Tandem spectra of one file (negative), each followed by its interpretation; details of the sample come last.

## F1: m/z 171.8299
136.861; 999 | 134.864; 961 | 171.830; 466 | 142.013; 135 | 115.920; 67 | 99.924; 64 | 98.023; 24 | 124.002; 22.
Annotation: Reads as inorganic or metal-containing ion. A better scan would help confirm this. Observed at 3.0 min. Energy setting: 30.

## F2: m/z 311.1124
149.059; 999 C9H9O2- (loss of C6H10O5) | 189.054; 246 C11H9O3- (loss of C4H10O4) | 207.065; 22.
Annotation: The ion is C15H19O7-. A better scan would help confirm this. The spectrum may be mixed. Observed at 3.0 min. Energy setting: 30.

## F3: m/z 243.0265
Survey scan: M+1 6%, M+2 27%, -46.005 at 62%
163.060; 999 C6H11O5- (loss of CHClO2) | 101.023; 94 C4H5O3- (loss of C3H7ClO4) | 207.050; 70 C7H11O7- (loss of HCl) | 127.038; 70 C6H7O3- (loss of CH5ClO4) | 142.065; 58 | 187.137; 52 | 59.012; 49 C2H3O2- (loss of C5H9ClO5) | 167.813; 47.
Annotation: Best ion formula, uncertain: C7H12ClO7-. This ion alone may not settle the call. Observed at 3.0 min. Energy setting: 30.

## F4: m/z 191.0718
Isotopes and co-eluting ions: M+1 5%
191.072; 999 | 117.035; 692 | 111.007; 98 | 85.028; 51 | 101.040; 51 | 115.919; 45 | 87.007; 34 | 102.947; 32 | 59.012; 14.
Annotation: Candidate ion formulas, none certain: C11H11O3- 0.86. If right, neutral C11H12O3, [M-H]-. Assuming C11H11O3-: main product ions: 117.035 C8H5O-, 111.007 C5H3O3-, 101.040 C8H5-, 87.007 C3H3O3-, 85.028 C4H5O2-. Observed at 2.9 min. Energy setting: 30.

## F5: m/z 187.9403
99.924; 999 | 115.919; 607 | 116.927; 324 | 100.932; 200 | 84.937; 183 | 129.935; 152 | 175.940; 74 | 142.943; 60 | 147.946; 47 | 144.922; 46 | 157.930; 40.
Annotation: Reads as inorganic or metal-containing ion. Observed at 3.0 min. Energy setting: 30.

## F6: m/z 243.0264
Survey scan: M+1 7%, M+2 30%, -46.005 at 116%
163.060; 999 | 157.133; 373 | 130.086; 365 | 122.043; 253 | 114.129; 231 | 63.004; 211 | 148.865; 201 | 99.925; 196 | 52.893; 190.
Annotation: Best ion formula, uncertain: C7H12ClO7-. This ion alone may not settle the call. Much of the strong signal is not assigned to this ion. Observed at 3.0 min. Energy setting: 30.

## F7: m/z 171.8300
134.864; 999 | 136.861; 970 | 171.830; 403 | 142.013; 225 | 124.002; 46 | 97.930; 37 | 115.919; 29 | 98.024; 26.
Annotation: Reads as inorganic or metal-containing ion. A better scan would help confirm this. Observed at 2.9 min. Energy setting: 30.

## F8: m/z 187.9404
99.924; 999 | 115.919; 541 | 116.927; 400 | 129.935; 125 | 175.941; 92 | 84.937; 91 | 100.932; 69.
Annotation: Reads as inorganic or metal-containing ion. Observed at 2.9 min. Energy setting: 30.

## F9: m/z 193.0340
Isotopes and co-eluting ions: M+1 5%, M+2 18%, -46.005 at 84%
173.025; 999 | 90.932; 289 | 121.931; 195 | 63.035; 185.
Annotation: The ion is C6H9O7-. This ion alone may not settle the call. Much of the strong signal is not assigned to this ion. Observed at 3.0 min. Energy setting: 30.

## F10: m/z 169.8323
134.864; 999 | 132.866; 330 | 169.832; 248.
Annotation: Reads as inorganic or metal-containing ion. A better scan would help confirm this. Observed at 3.0 min. Energy setting: 30.

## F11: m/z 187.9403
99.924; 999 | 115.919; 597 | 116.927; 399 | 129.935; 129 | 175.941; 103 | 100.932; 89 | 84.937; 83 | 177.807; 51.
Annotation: Reads as inorganic or metal-containing ion. Observed at 3.0 min. Energy setting: 30.

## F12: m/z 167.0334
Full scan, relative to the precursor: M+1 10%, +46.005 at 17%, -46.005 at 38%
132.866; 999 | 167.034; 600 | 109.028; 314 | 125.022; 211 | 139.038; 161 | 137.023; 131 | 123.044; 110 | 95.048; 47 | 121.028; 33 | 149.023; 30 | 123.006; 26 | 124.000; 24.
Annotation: The ion is C8H7O4-. Observed at 3.0 min. Energy setting: 30.

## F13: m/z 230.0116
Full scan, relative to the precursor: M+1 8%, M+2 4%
142.032; 999 C6H8NOS- (loss of C2O4) | 230.012; 854 precursor | 114.000; 452 C4H4NOS- (loss of C4H4O4) | 186.021; 428 C7H8NO3S- (loss of CO2) | 108.044; 191 C6H6NO- (loss of C2H2O4S) | 96.044; 170 C5H6NO- (loss of C3H2O4S) | 150.055; 128 C8H8NO2- (loss of SO3) | 82.028; 26 | 185.946; 22.
Annotation: [M-H]- of C8H9NO5S; best candidate, uncertain: O=C(O)C1CSC2(C(=O)O)CCC(=O)N12. Class: Carboxylic acids and derivatives. Observed at 2.9 min. Energy setting: 30.
Structure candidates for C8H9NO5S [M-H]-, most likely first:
O=C(O)C1CSC2(C(=O)O)CCC(=O)N12 (54%)
none of these (46%)

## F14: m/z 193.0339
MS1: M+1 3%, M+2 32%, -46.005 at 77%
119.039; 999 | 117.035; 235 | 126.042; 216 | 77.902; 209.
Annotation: Best ion formula, uncertain: C6H9O7-. This ion alone may not settle the call. Observed at 2.9 min. Energy setting: 30.

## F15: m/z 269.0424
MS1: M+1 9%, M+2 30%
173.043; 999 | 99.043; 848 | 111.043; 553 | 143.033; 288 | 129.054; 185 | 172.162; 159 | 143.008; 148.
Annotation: Candidate ion formulas, none certain: C8H14O8P- 0.58; C10H9N2O7- 0.16. If right, neutral C8H15O8P, [M-H]-. Assuming C8H14O8P-: fragment formulas: 173.043 C7H9O5-, 143.033 C6H7O4-, 143.008 C2H8O5P-, 129.054 C6H9O3-, 111.043 C6H7O2-, 99.043 C5H7O2-. Observed at 3.0 min. Energy setting: 30.

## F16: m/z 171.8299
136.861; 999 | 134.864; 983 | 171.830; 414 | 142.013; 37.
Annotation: Reads as inorganic or metal-containing ion. A better scan would help confirm this. Observed at 2.9 min. Energy setting: 30.

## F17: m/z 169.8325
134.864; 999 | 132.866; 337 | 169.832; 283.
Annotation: Reads as inorganic or metal-containing ion. A better scan would help confirm this. Observed at 3.1 min. Energy setting: 30.

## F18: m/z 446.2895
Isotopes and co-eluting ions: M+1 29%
446.289; 999 precursor | 74.023; 500 C2H4NO2- | 72.986; 16 | 63.087; 16.
Annotation: Best ion formula, uncertain: C26H40NO5-. Class: Steroids and steroid derivatives. Observed at 3.1 min. Energy setting: 30.
Structure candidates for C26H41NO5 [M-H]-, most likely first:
CC(CCC(=O)NCC(=O)O)C1CCC2C3CCC4CC(O)CCC4(C)C3CC(=O)C12C (in silico) (9%)
7-oxo-glycolithocholate, CC(CCC(=O)NCC(=O)O)C1CCC2C3C(=O)CC4CC(O)CCC4(C)C3CCC12C (8%)
none of these (83%)

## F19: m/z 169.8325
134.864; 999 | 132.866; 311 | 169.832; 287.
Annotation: Reads as inorganic or metal-containing ion. A better scan would help confirm this. Observed at 3.0 min. Energy setting: 30.

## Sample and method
Species: Homo sapiens
Acquired on: Thermo Q Exactive Plus Orbitrap
Preparation in this study: 20 uL jejunum supernatant, biphasic liquid-liquid extraction; HILIC and CSH LC-MS/MS in positive and negative modes on Q Exactive Plus; MS-DIAL processing.
Study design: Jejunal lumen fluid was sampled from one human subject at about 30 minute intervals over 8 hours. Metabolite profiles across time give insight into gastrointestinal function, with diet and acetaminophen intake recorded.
Time: time point 5
Method: HILIC, negative mode
Material: jejunum lumen supernatant
This injection: factor: Time point 5
Title: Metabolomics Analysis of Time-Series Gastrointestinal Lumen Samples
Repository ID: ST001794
